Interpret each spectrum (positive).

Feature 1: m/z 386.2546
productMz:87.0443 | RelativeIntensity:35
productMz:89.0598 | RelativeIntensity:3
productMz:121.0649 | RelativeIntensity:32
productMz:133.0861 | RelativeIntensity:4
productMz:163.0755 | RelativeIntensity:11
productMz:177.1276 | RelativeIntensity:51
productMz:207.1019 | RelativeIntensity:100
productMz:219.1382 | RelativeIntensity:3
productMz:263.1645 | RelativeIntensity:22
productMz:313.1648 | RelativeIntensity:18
Likely Cc1cc(CCC(=O)OCCOCCOCCO)cc(C(C)(C)C)c1O (C20H32O6, [M+NH4]+). Class: Benzene and substituted derivatives. tR 8.9 min.
Peak formulas, by exact mass: m/z 313.1648 C16H25O6+ (loss of C4H11N) | m/z 207.1019 C12H15O3+ | m/z 177.1276 C12H17O+ | m/z 163.0755 C10H11O2+ | m/z 133.0861 C6H13O3+ | m/z 121.0649 C8H9O+ | m/z 87.0443 C4H7O2+
Possible structures for C20H32O6 [M+NH4]+ (probability): Cc1cc(CCC(=O)OCCOCCOCCO)cc(C(C)(C)C)c1O (79%) | other (21%)

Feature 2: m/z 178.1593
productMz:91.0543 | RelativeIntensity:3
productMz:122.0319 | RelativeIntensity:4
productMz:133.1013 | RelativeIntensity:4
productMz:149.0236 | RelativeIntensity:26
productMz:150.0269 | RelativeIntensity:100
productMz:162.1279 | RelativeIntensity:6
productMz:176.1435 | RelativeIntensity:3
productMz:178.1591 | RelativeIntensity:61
Composition C12H20N+; not identified further. Some main peaks are unassigned, so the spectrum may be mixed. tR 9.0 min.

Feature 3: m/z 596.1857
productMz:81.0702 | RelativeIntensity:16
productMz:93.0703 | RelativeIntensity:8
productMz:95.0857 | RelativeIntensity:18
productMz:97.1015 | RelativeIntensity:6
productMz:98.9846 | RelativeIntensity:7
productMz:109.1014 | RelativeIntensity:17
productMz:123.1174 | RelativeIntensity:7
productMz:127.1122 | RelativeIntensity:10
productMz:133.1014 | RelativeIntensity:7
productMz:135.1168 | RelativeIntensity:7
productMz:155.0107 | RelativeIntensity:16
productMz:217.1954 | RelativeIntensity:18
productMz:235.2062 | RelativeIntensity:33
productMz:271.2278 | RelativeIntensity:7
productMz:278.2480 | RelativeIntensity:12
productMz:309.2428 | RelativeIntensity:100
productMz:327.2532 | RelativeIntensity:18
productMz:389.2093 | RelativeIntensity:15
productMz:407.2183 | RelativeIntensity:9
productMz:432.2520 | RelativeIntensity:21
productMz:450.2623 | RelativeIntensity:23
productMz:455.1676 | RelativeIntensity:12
By mass alone: 135.1168 C10H15+, 133.1014 C10H13+, 127.1122 C8H15O+, 123.1174 C9H15+, 109.1014 C8H13+, 97.1015 C7H13+, 95.0857 C7H11+, 93.0703 C7H9+, 81.0702 C6H9+. tR 9.2 min.

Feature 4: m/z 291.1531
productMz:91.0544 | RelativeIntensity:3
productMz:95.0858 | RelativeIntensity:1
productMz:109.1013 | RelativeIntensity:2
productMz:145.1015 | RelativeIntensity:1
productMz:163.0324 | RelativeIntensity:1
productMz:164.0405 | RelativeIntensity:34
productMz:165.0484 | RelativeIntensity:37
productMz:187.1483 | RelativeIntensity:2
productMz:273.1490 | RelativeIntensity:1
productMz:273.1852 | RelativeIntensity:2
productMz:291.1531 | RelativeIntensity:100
Ranked ion formulas (unconfirmed): C16H23N2OS+, score 0.66. The first would be C16H22N2OS as [M+H]+. If C16H23N2OS+: fragment formulas: 187.1483 C14H19+, 165.0484 C8H9N2S+, 109.1013 C8H13+, 91.0544 C7H7+. tR 9.2 min.

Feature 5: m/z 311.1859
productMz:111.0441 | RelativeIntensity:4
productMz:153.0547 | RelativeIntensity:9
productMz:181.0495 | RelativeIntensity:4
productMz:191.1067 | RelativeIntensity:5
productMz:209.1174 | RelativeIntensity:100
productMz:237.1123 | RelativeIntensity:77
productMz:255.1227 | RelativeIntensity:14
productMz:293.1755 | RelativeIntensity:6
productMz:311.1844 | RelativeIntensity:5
Ion C17H27O5+, likely [M+H]+ of C17H26O5; structure open. tR 9.2 min.
Peak formulas, by exact mass: m/z 311.1844 C17H27O5+ precursor | m/z 293.1755 C17H25O4+ (loss of H2O) | m/z 255.1227 C13H19O5+ (loss of C4H8) | m/z 237.1123 C13H17O4+ (loss of C4H10O) | m/z 209.1174 C12H17O3+ | m/z 191.1067 C12H15O2+ | m/z 181.0495 C9H9O4+ | m/z 153.0547 C8H9O3+ | m/z 111.0441 C6H7O2+

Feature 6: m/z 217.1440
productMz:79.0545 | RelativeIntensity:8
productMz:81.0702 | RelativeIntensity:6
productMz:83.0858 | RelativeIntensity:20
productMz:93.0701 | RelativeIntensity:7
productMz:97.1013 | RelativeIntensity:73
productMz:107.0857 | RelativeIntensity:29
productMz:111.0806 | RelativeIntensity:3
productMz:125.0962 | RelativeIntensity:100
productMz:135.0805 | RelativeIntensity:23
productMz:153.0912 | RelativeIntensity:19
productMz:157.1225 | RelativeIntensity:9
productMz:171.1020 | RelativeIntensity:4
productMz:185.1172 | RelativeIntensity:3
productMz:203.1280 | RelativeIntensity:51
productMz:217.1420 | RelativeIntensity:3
Likely Dimethyl azelate, COC(=O)CCCCCCCC(=O)OC (C11H20O4, [M+H]+). Class: Fatty Acyls. tR 9.3 min.
Peak formulas, by exact mass: m/z 217.1420 C11H21O4+ precursor | m/z 203.1280 C10H19O4+ (loss of CH2) | m/z 157.1225 C9H17O2+ (loss of C2H4O2) | m/z 153.0912 C9H13O2+ (loss of C2H8O2) | m/z 135.0805 C9H11O+ (loss of C2H10O3) | m/z 125.0962 C8H13O+ (loss of C3H8O3) | m/z 107.0857 C8H11+ | m/z 97.1013 C7H13+ | m/z 93.0701 C7H9+ | m/z 83.0858 C6H11+ | m/z 81.0702 C6H9+ | m/z 79.0545 C6H7+
Possible structures for C11H20O4 [M+H]+ (probability): Dimethyl azelate, COC(=O)CCCCCCCC(=O)OC (71%) | 10-Methoxy-10-oxodecanoic acid, COC(=O)CCCCCCCCC(=O)O (4%) | other (25%)

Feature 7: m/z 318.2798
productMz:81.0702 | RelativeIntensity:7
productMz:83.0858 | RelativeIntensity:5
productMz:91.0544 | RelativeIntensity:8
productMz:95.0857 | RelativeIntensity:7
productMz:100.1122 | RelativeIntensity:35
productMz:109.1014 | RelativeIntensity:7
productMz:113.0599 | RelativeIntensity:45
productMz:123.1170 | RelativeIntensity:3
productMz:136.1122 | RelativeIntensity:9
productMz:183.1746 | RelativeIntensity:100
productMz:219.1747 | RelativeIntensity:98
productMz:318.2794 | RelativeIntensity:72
Best ion formula, uncertain: C21H36NO+. tR 9.3 min.
Peak formulas, by exact mass: m/z 318.2794 C21H36NO+ precursor | m/z 219.1747 C15H23O+ (loss of C6H13N) | m/z 183.1746 C12H23O+ | m/z 136.1122 C9H14N+ | m/z 109.1014 C8H13+ | m/z 100.1122 C6H14N+ | m/z 95.0857 C7H11+ | m/z 91.0544 C7H7+ | m/z 83.0858 C6H11+ | m/z 81.0702 C6H9+

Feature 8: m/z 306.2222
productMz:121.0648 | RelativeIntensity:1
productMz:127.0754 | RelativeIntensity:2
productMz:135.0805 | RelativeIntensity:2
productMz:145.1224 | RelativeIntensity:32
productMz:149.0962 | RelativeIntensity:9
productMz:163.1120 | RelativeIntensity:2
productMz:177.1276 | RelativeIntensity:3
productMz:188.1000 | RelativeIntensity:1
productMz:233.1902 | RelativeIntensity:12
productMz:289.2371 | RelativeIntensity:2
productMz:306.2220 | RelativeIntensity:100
By mass alone: 145.1224 C8H17O2+. tR 9.3 min.

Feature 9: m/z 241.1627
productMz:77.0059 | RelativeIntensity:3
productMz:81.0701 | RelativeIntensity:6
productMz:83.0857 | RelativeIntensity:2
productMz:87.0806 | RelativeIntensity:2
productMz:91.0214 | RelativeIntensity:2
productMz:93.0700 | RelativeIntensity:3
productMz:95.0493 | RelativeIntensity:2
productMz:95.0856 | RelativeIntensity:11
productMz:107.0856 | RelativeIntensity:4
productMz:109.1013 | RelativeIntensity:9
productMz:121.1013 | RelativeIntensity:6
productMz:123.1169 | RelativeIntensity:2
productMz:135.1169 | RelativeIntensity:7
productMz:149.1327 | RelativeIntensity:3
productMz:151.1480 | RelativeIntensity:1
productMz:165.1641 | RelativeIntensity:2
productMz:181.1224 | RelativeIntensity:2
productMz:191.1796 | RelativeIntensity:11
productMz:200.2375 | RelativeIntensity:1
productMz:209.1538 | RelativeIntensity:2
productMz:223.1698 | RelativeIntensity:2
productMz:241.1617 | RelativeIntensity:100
Ion C14H25OS+, likely [M+H]+ of C14H24OS; structure open. tR 9.4 min.
Peak formulas, by exact mass: m/z 241.1617 C14H25OS+ precursor | m/z 191.1796 C14H23+ (loss of H2OS) | m/z 165.1641 C12H21+ (loss of C2H4OS) | m/z 151.1480 C11H19+ (loss of C3H6OS) | m/z 149.1327 C11H17+ (loss of C3H8OS) | m/z 135.1169 C10H15+ | m/z 123.1169 C9H15+ | m/z 121.1013 C9H13+ | m/z 109.1013 C8H13+ | m/z 107.0856 C8H11+ | m/z 95.0856 C7H11+ | m/z 95.0493 C6H7O+ | m/z 93.0700 C7H9+ | m/z 91.0214 C3H7OS+ | m/z 87.0806 C5H11O+ | m/z 83.0857 C6H11+ | m/z 81.0701 C6H9+ | m/z 77.0059 C2H5OS+

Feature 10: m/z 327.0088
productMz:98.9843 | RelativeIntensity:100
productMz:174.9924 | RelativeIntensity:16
Best ion formula, uncertain: C9H19Cl3O4P+. tR 9.4 min.
Possible structures for C9H18Cl3O4P [M+H]+ (probability): Tris(2-chloropropyl) phosphate, CC(Cl)COP(=O)(OCC(C)Cl)OCC(C)Cl (38%) | Tris(1-chloro-2-propyl)phosphate, CC(CCl)OP(=O)(OC(C)CCl)OC(C)CCl (17%) | bis(1-chloropropan-2-yl) 2-chloropropyl phosphate, CC(Cl)COP(=O)(OC(C)CCl)OC(C)CCl (6%) | 1-chloropropan-2-yl bis(2-chloropropyl) phosphate, CC(Cl)COP(=O)(OCC(C)Cl)OC(C)CCl (4%) | Tris(3-chloropropyl) phosphate, O=P(OCCCCl)(OCCCCl)OCCCCl (4%) | other (31%)

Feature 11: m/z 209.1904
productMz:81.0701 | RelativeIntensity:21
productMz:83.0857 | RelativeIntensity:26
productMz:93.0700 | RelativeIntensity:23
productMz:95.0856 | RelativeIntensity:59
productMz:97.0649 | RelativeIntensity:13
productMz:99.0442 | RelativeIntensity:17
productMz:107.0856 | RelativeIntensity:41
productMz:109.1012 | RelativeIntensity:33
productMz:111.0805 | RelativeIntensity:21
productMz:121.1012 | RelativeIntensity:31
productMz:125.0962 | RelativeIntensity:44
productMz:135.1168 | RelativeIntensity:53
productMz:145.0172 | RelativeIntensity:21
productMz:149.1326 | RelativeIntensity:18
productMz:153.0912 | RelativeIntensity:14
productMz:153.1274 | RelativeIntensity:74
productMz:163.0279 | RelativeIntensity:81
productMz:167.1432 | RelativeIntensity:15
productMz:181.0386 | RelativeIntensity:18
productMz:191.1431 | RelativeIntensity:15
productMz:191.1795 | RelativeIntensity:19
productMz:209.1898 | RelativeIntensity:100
Composition C14H25O+; not identified further. tR 9.5 min.
Peak formulas, by exact mass: m/z 209.1898 C14H25O+ precursor | m/z 191.1795 C14H23+ (loss of H2O) | m/z 167.1432 C11H19O+ (loss of C3H6) | m/z 153.1274 C10H17O+ (loss of C4H8) | m/z 149.1326 C11H17+ (loss of C3H8O) | m/z 135.1168 C10H15+ (loss of C4H10O) | m/z 125.0962 C8H13O+ (loss of C6H12) | m/z 121.1012 C9H13+ (loss of C5H12O) | m/z 111.0805 C7H11O+ (loss of C7H14) | m/z 109.1012 C8H13+ | m/z 107.0856 C8H11+ | m/z 97.0649 C6H9O+ | m/z 95.0856 C7H11+ | m/z 93.0700 C7H9+ | m/z 83.0857 C6H11+ | m/z 81.0701 C6H9+
Possible structures for C14H26O2 [M+H-H2O]+ (probability): 2,4,7,9-Tetramethyl-5-decyne-4,7-diol, CC(C)CC(C)(O)C#CC(C)(O)CC(C)C (30%) | other (70%)

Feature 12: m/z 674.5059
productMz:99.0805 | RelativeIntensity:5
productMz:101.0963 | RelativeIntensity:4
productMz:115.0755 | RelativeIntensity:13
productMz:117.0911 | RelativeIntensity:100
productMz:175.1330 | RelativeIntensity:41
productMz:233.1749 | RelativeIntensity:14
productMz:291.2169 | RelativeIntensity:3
Likely PPG (11), CC(O)COC(C)COC(C)COC(C)COC(C)COC(C)COC(C)COC(C)COC(C)COC(C)COC(C)CO (C33H68O12, [M+NH4]+). Class: Organooxygen compounds. tR 9.5 min.
Peak formulas, by exact mass: m/z 233.1749 C12H25O4+ | m/z 175.1330 C9H19O3+ | m/z 117.0911 C6H13O2+ | m/z 115.0755 C6H11O2+ | m/z 99.0805 C6H11O+
Possible structures for C33H68O12 [M+NH4]+ (probability): PPG (11), CC(O)COC(C)COC(C)COC(C)COC(C)COC(C)COC(C)COC(C)COC(C)COC(C)COC(C)CO (71%) | other (29%)

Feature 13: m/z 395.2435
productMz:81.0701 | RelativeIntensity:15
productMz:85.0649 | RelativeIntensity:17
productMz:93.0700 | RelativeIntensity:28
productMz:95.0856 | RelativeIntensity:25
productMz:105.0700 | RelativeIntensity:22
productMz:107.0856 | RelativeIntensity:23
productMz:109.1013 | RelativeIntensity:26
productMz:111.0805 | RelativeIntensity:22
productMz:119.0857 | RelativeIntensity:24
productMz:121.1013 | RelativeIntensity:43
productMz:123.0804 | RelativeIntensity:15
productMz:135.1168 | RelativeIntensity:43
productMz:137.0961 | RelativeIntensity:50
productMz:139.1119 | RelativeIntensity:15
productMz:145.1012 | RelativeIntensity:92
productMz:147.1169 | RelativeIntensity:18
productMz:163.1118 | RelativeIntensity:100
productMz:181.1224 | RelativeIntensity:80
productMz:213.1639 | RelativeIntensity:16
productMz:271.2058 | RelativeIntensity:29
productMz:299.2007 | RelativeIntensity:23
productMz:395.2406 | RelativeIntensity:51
Ranked ion formulas (unconfirmed): C22H35O6+, score 0.89. If C22H35O6+: assigned ions: 299.2007 C20H27O2+, 271.2058 C19H27O+, 213.1639 C16H21+, 181.1224 C11H17O2+, 163.1118 C11H15O+, 147.1169 C11H15+, 145.1012 C11H13+, 139.1119 C9H15O+, 137.0961 C9H13O+, 135.1168 C10H15+, 123.0804 C8H11O+, 121.1013 C9H13+, 119.0857 C9H11+, 111.0805 C7H11O+, 109.1013 C8H13+, 107.0856 C8H11+, 105.0700 C8H9+, 95.0856 C7H11+, 93.0700 C7H9+, 85.0649 C5H9O+, 81.0701 C6H9+. tR 9.6 min.

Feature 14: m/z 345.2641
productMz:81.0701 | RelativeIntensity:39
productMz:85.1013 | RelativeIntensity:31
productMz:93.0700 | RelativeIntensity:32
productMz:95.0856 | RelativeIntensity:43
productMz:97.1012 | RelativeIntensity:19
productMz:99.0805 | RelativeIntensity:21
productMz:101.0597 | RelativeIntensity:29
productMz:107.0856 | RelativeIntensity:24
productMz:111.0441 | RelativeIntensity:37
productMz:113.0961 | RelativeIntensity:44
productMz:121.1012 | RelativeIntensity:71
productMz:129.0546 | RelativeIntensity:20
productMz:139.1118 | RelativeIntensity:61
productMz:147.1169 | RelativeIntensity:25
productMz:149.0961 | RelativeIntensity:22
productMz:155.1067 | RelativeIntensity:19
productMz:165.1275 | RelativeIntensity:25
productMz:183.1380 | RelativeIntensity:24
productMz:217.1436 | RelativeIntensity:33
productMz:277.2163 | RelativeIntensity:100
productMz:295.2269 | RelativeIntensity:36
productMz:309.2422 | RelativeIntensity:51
Tentatively the lipid FA 18:1;O3 methyl ester (C19H36O5, [M+H]+). tR 9.6 min.
Peak formulas, by exact mass: m/z 309.2422 C19H33O3+ (loss of 2 H2O) | m/z 295.2269 C18H31O3+ (loss of CH6O2) | m/z 277.2163 C18H29O2+ (loss of CH8O3) | m/z 217.1436 C11H21O4+ | m/z 183.1380 C11H19O2+ | m/z 165.1275 C11H17O+ | m/z 155.1067 C9H15O2+ | m/z 149.0961 C10H13O+ | m/z 147.1169 C11H15+ | m/z 139.1118 C9H15O+ | m/z 129.0546 C6H9O3+ | m/z 121.1012 C9H13+ | m/z 113.0961 C7H13O+ | m/z 111.0441 C6H7O2+ | m/z 107.0856 C8H11+ | m/z 101.0597 C5H9O2+ | m/z 99.0805 C6H11O+ | m/z 97.1012 C7H13+ | m/z 95.0856 C7H11+ | m/z 93.0700 C7H9+ | m/z 85.1013 C6H13+ | m/z 81.0701 C6H9+

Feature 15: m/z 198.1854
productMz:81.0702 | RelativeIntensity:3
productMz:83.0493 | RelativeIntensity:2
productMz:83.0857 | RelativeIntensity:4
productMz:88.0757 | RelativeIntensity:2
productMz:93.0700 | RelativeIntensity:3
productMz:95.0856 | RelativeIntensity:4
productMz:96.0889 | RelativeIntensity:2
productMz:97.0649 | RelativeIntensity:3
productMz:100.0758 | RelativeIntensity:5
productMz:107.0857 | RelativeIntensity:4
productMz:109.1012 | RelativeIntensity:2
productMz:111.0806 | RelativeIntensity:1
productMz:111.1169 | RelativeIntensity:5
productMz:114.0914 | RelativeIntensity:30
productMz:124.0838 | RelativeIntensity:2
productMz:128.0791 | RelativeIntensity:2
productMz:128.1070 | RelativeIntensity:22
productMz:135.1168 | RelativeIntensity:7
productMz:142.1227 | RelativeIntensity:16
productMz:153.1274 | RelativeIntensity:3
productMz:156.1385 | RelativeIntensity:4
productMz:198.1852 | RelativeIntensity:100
Tentatively the lipid FA 10:1 amide of dimethylamine (C12H23NO, [M+H]+). tR 9.6 min.
Peak formulas, by exact mass: m/z 198.1852 C12H24NO+ precursor | m/z 156.1385 C9H18NO+ (loss of C3H6) | m/z 153.1274 C10H17O+ (loss of C2H7N) | m/z 142.1227 C8H16NO+ (loss of C4H8) | m/z 135.1168 C10H15+ (loss of C2H9NO) | m/z 128.1070 C7H14NO+ (loss of C5H10) | m/z 114.0914 C6H12NO+ (loss of C6H12) | m/z 111.1169 C8H15+ (loss of C4H9NO) | m/z 111.0806 C7H11O+ (loss of C5H13N) | m/z 109.1012 C8H13+ (loss of C4H11NO) | m/z 107.0857 C8H11+ (loss of C4H13NO) | m/z 100.0758 C5H10NO+ (loss of C7H14) | m/z 97.0649 C6H9O+ | m/z 95.0856 C7H11+ | m/z 93.0700 C7H9+ | m/z 88.0757 C4H10NO+ | m/z 83.0857 C6H11+ | m/z 83.0493 C5H7O+ | m/z 81.0702 C6H9+

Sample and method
Source given for the study: environmental samples
Mass spectrometer: Q Exactive
Preparation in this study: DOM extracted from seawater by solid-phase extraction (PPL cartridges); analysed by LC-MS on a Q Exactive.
This injection: extract: solid-phase extraction (PPL); setting: coral reef; material: coral reef seawater dissolved organic matter; method: Q Exactive LC-MS
Dataset: DOM - Curacao Coral Reef
Keywords: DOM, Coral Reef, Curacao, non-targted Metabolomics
